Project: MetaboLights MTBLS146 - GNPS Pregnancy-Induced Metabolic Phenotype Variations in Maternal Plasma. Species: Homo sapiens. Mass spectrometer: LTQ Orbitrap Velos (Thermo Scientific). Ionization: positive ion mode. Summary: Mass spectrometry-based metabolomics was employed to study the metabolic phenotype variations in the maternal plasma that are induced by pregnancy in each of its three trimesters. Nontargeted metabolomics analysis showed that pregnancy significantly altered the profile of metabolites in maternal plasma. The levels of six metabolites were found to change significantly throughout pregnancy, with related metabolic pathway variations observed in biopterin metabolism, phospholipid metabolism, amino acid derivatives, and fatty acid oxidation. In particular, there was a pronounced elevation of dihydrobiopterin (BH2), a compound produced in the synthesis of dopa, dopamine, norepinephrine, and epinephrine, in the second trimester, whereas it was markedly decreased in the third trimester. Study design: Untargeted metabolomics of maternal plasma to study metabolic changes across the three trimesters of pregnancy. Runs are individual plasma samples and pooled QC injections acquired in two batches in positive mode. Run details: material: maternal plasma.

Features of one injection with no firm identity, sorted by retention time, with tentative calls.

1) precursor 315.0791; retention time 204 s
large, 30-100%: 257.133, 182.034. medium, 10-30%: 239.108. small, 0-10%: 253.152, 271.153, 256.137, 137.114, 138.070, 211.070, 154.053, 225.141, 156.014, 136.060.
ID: Tentative composition C10H16N2NaO8+. This scan alone may not settle the call. Much of the strong signal is not assigned to this ion.

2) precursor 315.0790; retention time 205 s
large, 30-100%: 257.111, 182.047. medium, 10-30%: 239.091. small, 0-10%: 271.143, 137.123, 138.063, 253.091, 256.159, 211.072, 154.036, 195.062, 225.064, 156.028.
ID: Tentative composition C10H16N2NaO8+. This scan alone may not settle the call. Much of the strong signal is not assigned to this ion.

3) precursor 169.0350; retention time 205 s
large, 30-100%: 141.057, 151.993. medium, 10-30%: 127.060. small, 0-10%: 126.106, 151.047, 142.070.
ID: Ion formula C5H5N4O3+; adduct and structure open. This scan alone may not settle the call. Much of the strong signal is not assigned to this ion.

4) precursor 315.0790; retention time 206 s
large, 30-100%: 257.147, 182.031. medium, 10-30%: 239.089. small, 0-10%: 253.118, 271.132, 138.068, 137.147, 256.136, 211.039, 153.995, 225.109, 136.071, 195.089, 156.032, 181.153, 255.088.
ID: Tentative composition C10H16N2NaO8+. This scan alone may not settle the call. Much of the strong signal is not assigned to this ion.

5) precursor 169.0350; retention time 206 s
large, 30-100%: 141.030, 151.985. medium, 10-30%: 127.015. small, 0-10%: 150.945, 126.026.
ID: Ion formula C5H5N4O3+; adduct and structure open. This scan alone may not settle the call.

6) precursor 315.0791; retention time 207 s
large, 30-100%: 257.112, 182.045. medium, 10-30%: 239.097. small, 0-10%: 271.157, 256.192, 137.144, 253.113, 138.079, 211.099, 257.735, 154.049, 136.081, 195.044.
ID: Tentative composition C10H16N2NaO8+. This scan alone may not settle the call. Much of the strong signal is not assigned to this ion.

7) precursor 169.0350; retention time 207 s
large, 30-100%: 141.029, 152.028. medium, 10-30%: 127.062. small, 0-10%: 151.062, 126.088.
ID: Ion formula C5H5N4O3+; adduct and structure open. This scan alone may not settle the call.

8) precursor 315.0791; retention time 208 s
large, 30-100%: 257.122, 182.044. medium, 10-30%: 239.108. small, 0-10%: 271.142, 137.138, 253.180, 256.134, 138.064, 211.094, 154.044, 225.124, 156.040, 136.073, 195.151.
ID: Tentative composition C10H16N2NaO8+. Much of the strong signal is not assigned to this ion.
